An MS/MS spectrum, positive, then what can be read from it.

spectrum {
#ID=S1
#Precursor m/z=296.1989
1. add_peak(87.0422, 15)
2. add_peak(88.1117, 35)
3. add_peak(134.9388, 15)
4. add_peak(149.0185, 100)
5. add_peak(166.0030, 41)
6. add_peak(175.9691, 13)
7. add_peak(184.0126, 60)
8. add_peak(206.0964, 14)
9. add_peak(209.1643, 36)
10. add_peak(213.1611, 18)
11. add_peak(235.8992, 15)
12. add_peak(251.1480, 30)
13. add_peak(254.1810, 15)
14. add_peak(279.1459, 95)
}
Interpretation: Fragments with one fitting formula: 88.1117 C5H14N+. No confident formula. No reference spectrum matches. Retention 15.7 min.

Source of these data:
Method: QTOF positive mode
Run type: pooled QC
Dataset: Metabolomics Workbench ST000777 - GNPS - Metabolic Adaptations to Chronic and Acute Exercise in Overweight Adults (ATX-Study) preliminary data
